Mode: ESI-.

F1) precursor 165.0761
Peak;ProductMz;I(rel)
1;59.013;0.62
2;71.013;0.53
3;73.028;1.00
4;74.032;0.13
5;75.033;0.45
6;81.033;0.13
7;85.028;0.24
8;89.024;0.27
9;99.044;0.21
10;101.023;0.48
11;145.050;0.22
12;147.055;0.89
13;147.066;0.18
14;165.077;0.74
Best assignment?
Fragments with one fitting formula: 89.024 C3H5O3-. The spectrum may be mixed. RT = 497 s

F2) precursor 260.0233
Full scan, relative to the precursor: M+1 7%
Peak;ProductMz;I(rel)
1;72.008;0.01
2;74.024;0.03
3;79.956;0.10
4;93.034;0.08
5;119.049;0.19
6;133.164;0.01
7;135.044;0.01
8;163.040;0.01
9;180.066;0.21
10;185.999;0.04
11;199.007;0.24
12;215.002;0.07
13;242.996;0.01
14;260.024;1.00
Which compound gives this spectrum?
Losses from the precursor: CH3NO to 215.002, SO3 to 180.066. RT = 743 s

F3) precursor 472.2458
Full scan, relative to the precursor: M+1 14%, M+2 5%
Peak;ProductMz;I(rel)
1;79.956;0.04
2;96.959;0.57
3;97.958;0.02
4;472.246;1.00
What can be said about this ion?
The ion is C24H39O7S-. The selected precursor is its M+1 isotope peak. RT = 213 s

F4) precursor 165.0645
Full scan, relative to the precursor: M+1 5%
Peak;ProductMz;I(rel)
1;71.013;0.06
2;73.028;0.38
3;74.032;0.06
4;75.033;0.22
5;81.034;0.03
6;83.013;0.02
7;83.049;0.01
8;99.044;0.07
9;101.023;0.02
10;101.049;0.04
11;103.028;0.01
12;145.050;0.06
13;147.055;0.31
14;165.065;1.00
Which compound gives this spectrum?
Losses from the precursor: H2O to 147.055, CH2O2 + H2O to 101.049. RT = 469 s

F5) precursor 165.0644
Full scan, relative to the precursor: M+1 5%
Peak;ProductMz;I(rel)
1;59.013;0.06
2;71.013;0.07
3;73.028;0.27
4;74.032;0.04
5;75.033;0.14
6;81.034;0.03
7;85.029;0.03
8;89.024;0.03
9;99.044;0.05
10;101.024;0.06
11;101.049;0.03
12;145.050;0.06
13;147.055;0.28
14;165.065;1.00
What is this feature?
Losses from the precursor: H2O to 147.055, CH2O2 + H2O to 101.049. RT = 480 s

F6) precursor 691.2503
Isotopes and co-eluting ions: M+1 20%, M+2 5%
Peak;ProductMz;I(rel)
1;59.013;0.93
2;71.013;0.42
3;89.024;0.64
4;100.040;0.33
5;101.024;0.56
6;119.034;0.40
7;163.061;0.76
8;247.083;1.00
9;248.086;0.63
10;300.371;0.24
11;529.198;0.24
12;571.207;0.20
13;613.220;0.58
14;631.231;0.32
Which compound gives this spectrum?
Ranked ion formulas (unconfirmed): C28H43N4O14S-, score 0.08. Losses from the precursor: C2H4O2 to 631.231, C6H10O5 to 529.198. RT = 782 s

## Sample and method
Source: Homo sapiens
Acquired on: Thermo Q Exactive HF hybrid Orbitrap
Preparation in this study: Stool polar metabolite extraction at 10 mg/mL; HILIC (SeQuant ZIC-pHILIC) LC-MS/MS on Thermo Q Exactive HF with data-dependent acquisition.
Sample metadata: material: feces; time: infancy; clinical group: peanut allergic; chromatography: HILIC; SeQuant ZIC-pHILIC (150 x 2.1 mm,5um); allergic infant: Allergic infant
Title: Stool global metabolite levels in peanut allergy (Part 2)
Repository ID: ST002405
